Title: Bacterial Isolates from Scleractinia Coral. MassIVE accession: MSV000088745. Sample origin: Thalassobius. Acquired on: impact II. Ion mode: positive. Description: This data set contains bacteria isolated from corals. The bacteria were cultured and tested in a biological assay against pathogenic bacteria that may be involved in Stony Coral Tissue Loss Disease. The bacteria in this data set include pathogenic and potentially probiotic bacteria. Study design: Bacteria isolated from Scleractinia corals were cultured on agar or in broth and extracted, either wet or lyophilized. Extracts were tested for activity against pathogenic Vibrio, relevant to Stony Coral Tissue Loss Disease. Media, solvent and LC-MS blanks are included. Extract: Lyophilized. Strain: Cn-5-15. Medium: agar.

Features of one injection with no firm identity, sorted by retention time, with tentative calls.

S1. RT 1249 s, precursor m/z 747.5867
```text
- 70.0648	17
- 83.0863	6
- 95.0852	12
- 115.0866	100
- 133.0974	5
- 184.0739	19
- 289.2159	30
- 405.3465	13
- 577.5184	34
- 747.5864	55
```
Tentative composition C42H80N2NaO7+. This ion alone may not settle the call.
Fragment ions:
- 70.0648 = C4H8N+
- 83.0863 = C6H11+
- 95.0852 = C7H11+
- 115.0866 = C5H11N2O+
- 133.0974 = C5H13N2O2+
- 289.2159 = C19H29O2+
- 747.5864 = C42H80N2NaO7+ precursor

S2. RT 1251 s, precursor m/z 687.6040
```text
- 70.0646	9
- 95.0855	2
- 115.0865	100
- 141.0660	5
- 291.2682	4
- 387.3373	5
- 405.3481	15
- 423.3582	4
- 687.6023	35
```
Tentative composition C43H79N2O4+.
Fragment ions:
- 70.0646 = C4H8N+
- 115.0865 = C5H11N2O+
- 141.0660 = C6H9N2O2+
- 387.3373 = C25H43N2O+
- 405.3481 = C25H45N2O2+
- 423.3582 = C25H47N2O3+
- 687.6023 = C43H79N2O4+ precursor

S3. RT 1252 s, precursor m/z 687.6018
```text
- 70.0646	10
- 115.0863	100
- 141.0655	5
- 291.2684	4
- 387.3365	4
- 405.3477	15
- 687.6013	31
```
Tentative composition C43H79N2O4+.
Fragment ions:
- 70.0646 = C4H8N+
- 115.0863 = C5H11N2O+
- 141.0655 = C6H9N2O2+
- 405.3477 = C25H45N2O2+
- 687.6013 = C43H79N2O4+ precursor

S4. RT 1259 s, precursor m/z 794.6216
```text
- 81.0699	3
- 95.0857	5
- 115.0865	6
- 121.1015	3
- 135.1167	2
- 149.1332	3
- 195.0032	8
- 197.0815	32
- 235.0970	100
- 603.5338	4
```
Small ions: 115.0865 C5H11N2O+, 95.0857 C7H11+.

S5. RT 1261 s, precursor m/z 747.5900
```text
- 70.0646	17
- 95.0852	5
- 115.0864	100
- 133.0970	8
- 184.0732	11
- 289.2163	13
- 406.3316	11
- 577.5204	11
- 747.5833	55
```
Tentative composition C42H80N2NaO7+. This ion alone may not settle the call.
Fragment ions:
- 70.0646 = C4H8N+
- 95.0852 = C7H11+
- 115.0864 = C5H11N2O+
- 133.0970 = C5H13N2O2+
- 289.2163 = C19H29O2+
- 406.3316 = C25H44NO3+
- 577.5204 = C37H69O4+ (loss of C5H11N2NaO3)
- 747.5833 = C42H80N2NaO7+ precursor

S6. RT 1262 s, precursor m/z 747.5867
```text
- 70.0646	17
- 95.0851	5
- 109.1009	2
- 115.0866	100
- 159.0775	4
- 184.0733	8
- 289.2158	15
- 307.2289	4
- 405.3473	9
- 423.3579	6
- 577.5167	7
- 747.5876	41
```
Tentative composition C42H80N2NaO7+. This ion alone may not settle the call.
Fragment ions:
- 70.0646 = C4H8N+
- 95.0851 = C7H11+
- 115.0866 = C5H11N2O+
- 289.2158 = C19H29O2+
- 747.5876 = C42H80N2NaO7+ precursor

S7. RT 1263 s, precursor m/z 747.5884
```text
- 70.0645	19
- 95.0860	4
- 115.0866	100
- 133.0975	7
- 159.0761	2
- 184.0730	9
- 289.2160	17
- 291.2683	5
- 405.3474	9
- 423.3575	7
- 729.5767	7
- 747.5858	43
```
Tentative composition C42H80N2NaO7+. This ion alone may not settle the call.
Fragment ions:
- 70.0645 = C4H8N+
- 115.0866 = C5H11N2O+
- 133.0975 = C5H13N2O2+
- 289.2160 = C19H29O2+
- 291.2683 = C20H35O+
- 729.5767 = C42H78N2NaO6+ (loss of H2O)
- 747.5858 = C42H80N2NaO7+ precursor

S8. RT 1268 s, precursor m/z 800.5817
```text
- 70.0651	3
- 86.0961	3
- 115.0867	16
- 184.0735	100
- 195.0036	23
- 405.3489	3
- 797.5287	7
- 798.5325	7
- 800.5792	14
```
Tentative composition C44H83NO9P+.
Fragment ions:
- 184.0735 = C5H15NO4P+
- 800.5792 = C44H83NO9P+ precursor

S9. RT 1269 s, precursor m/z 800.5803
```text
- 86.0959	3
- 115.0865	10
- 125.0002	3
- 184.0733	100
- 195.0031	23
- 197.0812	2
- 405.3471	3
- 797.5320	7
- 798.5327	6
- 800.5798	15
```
Tentative composition C44H83NO9P+.
Fragment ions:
- 184.0733 = C5H15NO4P+
- 800.5798 = C44H83NO9P+ precursor

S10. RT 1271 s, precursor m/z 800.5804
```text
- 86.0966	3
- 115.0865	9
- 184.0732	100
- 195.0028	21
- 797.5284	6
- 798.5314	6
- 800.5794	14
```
Tentative composition C44H83NO9P+.
Fragment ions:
- 184.0732 = C5H15NO4P+
- 800.5794 = C44H83NO9P+ precursor

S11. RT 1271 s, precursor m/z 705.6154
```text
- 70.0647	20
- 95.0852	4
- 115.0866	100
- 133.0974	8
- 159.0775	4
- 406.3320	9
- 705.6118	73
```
C43H81N2O5+; most likely C43H80N2O5 as [M+H]+. No structure assigned.
Fragment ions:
- 70.0647 = C4H8N+
- 115.0866 = C5H11N2O+
- 133.0974 = C5H13N2O2+
- 406.3320 = C25H44NO3+
- 705.6118 = C43H81N2O5+ precursor
Candidates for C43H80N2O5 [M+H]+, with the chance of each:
- 0.17 CCCCCCCCC=CCCCCCCCC(=O)OC(C=CCCCCCCCC)CCCCCCCCC(=O)NC(CCCN)C(=O)O
- 0.08 CCCCCCCCC=CCCCCCCCC(=O)OC(CCCCCCCC=CCCCCCCCC)CC(=O)NC(CCCN)C(=O)O (in silico)
- 0.04 CCCCCCC=CCC=CCCCCCCCCCC(=O)OC(CCCCCCCC)CCCCCCCC(=O)NC(CCCN)C(=O)O
- 0.71 other

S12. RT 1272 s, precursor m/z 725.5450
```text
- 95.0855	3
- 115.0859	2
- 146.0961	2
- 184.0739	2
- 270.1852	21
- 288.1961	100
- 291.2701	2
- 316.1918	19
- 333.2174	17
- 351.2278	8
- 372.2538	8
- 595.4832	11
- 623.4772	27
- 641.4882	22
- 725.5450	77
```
Tentative formulas, best first: C44H73N2O6+ (score 0.10, explains 97%).

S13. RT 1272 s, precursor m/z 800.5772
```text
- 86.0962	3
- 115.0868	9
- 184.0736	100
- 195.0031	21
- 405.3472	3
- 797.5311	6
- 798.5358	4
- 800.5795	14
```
Tentative composition C44H83NO9P+.
Fragment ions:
- 184.0736 = C5H15NO4P+
- 800.5795 = C44H83NO9P+ precursor

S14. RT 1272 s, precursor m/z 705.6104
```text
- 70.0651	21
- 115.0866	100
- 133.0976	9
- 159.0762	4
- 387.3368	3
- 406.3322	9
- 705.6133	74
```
C43H81N2O5+; most likely C43H80N2O5 as [M+H]+. No structure assigned.
Fragment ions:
- 70.0651 = C4H8N+
- 115.0866 = C5H11N2O+
- 133.0976 = C5H13N2O2+
- 159.0762 = C6H11N2O3+
- 406.3322 = C25H44NO3+
- 705.6133 = C43H81N2O5+ precursor
Candidates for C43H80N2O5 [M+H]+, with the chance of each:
- 0.17 CCCCCCCCC=CCCCCCCCC(=O)OC(C=CCCCCCCCC)CCCCCCCCC(=O)NC(CCCN)C(=O)O
- 0.08 CCCCCCCCC=CCCCCCCCC(=O)OC(CCCCCCCC=CCCCCCCCC)CC(=O)NC(CCCN)C(=O)O (in silico)
- 0.04 CCCCCCC=CCC=CCCCCCCCCCC(=O)OC(CCCCCCCC)CCCCCCCC(=O)NC(CCCN)C(=O)O
- 0.71 other

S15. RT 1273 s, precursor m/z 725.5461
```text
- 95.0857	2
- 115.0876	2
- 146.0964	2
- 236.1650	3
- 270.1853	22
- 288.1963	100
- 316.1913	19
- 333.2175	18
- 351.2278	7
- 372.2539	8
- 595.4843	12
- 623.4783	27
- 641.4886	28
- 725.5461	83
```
Tentative formulas, best first: C44H73N2O6+ (score 0.21, explains 97%).

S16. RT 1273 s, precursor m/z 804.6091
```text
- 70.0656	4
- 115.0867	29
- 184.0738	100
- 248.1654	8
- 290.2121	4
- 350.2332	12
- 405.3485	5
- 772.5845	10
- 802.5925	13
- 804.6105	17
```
Losses from the precursor: CH4O to 772.5845. Small ions: 115.0867 C5H11N2O+.

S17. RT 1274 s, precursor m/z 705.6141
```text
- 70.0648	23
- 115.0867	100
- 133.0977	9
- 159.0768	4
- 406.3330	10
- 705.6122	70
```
C43H81N2O5+; most likely C43H80N2O5 as [M+H]+. No structure assigned.
Fragment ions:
- 70.0648 = C4H8N+
- 115.0867 = C5H11N2O+
- 133.0977 = C5H13N2O2+
- 406.3330 = C25H44NO3+
- 705.6122 = C43H81N2O5+ precursor
Candidates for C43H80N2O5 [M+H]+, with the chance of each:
- 0.17 CCCCCCCCC=CCCCCCCCC(=O)OC(C=CCCCCCCCC)CCCCCCCCC(=O)NC(CCCN)C(=O)O
- 0.08 CCCCCCCCC=CCCCCCCCC(=O)OC(CCCCCCCC=CCCCCCCCC)CC(=O)NC(CCCN)C(=O)O (in silico)
- 0.04 CCCCCCC=CCC=CCCCCCCCCCC(=O)OC(CCCCCCCC)CCCCCCCC(=O)NC(CCCN)C(=O)O
- 0.71 other

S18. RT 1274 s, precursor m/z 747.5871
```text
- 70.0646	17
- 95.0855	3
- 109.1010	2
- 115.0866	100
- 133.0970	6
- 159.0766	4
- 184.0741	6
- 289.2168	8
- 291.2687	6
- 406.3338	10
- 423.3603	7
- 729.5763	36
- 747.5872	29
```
Tentative composition C44H79N2O7+. A better scan would help confirm this.
Fragment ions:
- 70.0646 = C4H8N+
- 115.0866 = C5H11N2O+
- 133.0970 = C5H13N2O2+
- 159.0766 = C6H11N2O3+
- 289.2168 = C19H29O2+
- 291.2687 = C20H35O+
- 729.5763 = C44H77N2O6+ (loss of H2O)
- 747.5872 = C44H79N2O7+ precursor

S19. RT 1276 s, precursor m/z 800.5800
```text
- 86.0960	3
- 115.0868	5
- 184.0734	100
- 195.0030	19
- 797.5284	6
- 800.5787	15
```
Tentative composition C44H83NO9P+.
Fragment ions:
- 184.0734 = C5H15NO4P+
- 800.5787 = C44H83NO9P+ precursor

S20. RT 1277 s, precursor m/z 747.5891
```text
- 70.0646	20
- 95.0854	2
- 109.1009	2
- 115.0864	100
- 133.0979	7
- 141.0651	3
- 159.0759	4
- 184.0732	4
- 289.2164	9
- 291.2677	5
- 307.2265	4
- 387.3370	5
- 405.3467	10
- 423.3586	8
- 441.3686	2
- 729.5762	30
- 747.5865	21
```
Tentative composition C44H79N2O7+.
Fragment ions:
- 70.0646 = C4H8N+
- 115.0864 = C5H11N2O+
- 133.0979 = C5H13N2O2+
- 289.2164 = C19H29O2+
- 291.2677 = C20H35O+
- 387.3370 = C25H43N2O+
- 405.3467 = C25H45N2O2+
- 423.3586 = C25H47N2O3+
- 729.5762 = C44H77N2O6+ (loss of H2O)
- 747.5865 = C44H79N2O7+ precursor

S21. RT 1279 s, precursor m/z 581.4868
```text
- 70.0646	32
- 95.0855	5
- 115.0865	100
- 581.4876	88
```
[M+H]+ of C34H64N2O5; a weak lead is CCCCCCC=CCCCCCCCC(=O)OC(CCCCCC)CCCCCC(=O)NC(CCCN)C(=O)O or something close to it.
Fragment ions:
- 70.0646 = C4H8N+
- 95.0855 = C7H11+
- 115.0865 = C5H11N2O+
- 581.4876 = C34H65N2O5+ precursor
Candidates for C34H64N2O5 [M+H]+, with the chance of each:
- 0.07 CCCCCC=CCCCCCCCC(=O)OC(CCCCCC)CCCCCCC(=O)NC(CCCN)C(=O)O
- 0.05 CCCCCCCCCC=CC(CCCCCCC(=O)NC(CCCN)C(=O)O)OC(=O)CCCCCCCCC
- 0.03 CCCCCCC=CCCCCCCCC(=O)OC(CCCCCC)CCCCCC(=O)NC(CCCN)C(=O)O
- 0.03 CCCCC=CCCCCCCCC(=O)OC(CCCCCCC)CCCCCCC(=O)NC(CCCN)C(=O)O
- 0.82 other

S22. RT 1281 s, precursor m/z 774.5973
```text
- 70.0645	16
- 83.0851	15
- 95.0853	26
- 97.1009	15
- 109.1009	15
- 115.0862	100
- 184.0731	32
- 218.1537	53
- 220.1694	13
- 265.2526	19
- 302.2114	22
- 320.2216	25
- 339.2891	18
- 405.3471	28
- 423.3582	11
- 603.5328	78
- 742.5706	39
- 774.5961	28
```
Losses from the precursor: CH4O to 742.5706. Small ions: 115.0862 C5H11N2O+, 109.1009 C8H13+, 97.1009 C7H13+, 95.0853 C7H11+, 83.0851 C6H11+, 70.0645 C4H8N+. Often a marker: 70.0645 (proline immonium); isomers are possible.

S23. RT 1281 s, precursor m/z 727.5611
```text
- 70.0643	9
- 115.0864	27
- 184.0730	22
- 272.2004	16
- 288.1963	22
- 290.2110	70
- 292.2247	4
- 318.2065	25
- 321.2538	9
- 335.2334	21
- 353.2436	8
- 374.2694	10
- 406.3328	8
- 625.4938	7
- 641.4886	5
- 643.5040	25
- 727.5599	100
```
Small ions: 115.0864 C5H11N2O+, 70.0643 C4H8N+. Tentative formulas, best first: C44H75N2O6+ (score 0.20, explains 100%).

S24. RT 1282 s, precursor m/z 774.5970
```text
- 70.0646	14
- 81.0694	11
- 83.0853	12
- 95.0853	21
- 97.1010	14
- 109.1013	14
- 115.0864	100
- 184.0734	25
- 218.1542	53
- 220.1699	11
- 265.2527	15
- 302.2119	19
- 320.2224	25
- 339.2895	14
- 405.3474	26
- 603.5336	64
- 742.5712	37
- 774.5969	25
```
Losses from the precursor: CH4O to 742.5712. Small ions: 115.0864 C5H11N2O+, 109.1013 C8H13+, 97.1010 C7H13+, 95.0853 C7H11+, 83.0853 C6H11+, 81.0694 C6H9+, 70.0646 C4H8N+.

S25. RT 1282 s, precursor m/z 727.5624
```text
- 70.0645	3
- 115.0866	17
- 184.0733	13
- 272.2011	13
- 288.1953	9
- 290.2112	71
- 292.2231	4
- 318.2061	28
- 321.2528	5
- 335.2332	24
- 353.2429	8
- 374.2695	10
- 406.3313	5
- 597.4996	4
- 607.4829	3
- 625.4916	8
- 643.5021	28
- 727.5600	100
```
Small ions: 115.0866 C5H11N2O+. Tentative formulas, best first: C44H75N2O6+ (score 0.21, explains 100%).
